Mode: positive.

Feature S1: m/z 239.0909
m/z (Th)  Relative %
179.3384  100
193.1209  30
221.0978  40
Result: Ion formula probably C12H15O5+. A better scan would help confirm this. Much of the strong signal is not assigned to this ion. Eluted at 611 s.

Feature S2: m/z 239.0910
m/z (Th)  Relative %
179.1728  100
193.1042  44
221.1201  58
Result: Ion formula probably C12H15O5+. A better scan would help confirm this. Much of the strong signal is not assigned to this ion. Eluted at 612 s.

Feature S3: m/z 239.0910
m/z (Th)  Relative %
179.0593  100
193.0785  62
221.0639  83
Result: Ion formula probably C12H15O5+. A better scan would help confirm this. Much of the strong signal is not assigned to this ion. Eluted at 613 s.

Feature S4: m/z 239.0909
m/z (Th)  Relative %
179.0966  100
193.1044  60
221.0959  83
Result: Ion formula probably C12H15O5+. A better scan would help confirm this. Much of the strong signal is not assigned to this ion. Eluted at 614 s.

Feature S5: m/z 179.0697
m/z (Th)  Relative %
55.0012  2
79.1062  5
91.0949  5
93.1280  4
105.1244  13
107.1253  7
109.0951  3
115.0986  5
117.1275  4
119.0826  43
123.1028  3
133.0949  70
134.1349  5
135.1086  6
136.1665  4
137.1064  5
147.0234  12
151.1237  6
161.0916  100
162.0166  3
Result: Ion formula probably C10H11O3+. A better scan would help confirm this. Much of the strong signal is not assigned to this ion. Eluted at 614 s.

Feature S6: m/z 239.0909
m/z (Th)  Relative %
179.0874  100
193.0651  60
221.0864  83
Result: Ion formula probably C12H15O5+. A better scan would help confirm this. Much of the strong signal is not assigned to this ion. Eluted at 616 s.

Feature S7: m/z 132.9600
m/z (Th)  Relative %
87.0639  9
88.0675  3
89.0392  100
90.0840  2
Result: Reads as inorganic or metal-containing ion. A better scan would help confirm this. Eluted at 623 s.

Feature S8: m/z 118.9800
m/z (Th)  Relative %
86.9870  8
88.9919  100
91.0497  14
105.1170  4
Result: Reads as inorganic or metal-containing ion. A better scan would help confirm this. Eluted at 625 s.

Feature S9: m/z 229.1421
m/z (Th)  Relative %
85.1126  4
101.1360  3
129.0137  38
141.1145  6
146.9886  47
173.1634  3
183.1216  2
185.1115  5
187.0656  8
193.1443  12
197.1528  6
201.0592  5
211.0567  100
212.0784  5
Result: Ion formula probably C12H21O4+. A better scan would help confirm this. Much of the strong signal is not assigned to this ion. Eluted at 629 s.

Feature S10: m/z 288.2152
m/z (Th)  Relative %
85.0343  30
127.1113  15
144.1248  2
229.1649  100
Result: Ion formula probably C15H30NO4+. A better scan would help confirm this. Much of the strong signal is not assigned to this ion. Eluted at 630 s.

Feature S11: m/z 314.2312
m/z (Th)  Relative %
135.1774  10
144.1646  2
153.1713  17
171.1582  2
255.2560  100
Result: Ion formula probably C17H32NO4+. A better scan would help confirm this. Much of the strong signal is not assigned to this ion. Eluted at 642 s.

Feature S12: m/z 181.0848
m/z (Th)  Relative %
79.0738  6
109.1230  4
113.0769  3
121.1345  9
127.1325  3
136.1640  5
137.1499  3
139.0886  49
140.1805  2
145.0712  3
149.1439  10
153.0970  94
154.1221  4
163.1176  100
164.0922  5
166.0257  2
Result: Ion formula probably C10H13O3+. A better scan would help confirm this. Much of the strong signal is not assigned to this ion. Eluted at 672 s.

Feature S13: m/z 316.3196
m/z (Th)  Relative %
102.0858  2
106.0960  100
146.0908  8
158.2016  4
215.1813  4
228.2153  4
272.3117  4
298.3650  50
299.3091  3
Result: Ion formula probably C19H42NO2+. A better scan would help confirm this. Much of the strong signal is not assigned to this ion. Eluted at 679 s.

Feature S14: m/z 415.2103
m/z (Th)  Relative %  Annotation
119.0855  100  C9H11+
127.0454  5
133.0753  11
151.1677  4
217.1061  2
247.1474  7  C19H19+
259.2158  5
277.1920  10
279.2058  6
295.2097  36
301.3356  3
302.2134  5
369.2111  4
383.4130  3
397.3918  10
Result: Ion formula probably C24H31O6+. A better scan would help confirm this. Eluted at 687 s.

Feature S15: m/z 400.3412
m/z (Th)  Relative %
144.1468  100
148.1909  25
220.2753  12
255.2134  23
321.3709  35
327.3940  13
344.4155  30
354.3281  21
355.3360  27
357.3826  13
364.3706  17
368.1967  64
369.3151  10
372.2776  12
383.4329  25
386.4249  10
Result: Ion formula probably C23H46NO4+. A better scan would help confirm this. Much of the strong signal is not assigned to this ion. Eluted at 689 s.

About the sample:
Organism or sample type: Homo sapiens
MS platform: LTQ Orbitrap Velos (Thermo Scientific)
This injection: material: maternal plasma
Title: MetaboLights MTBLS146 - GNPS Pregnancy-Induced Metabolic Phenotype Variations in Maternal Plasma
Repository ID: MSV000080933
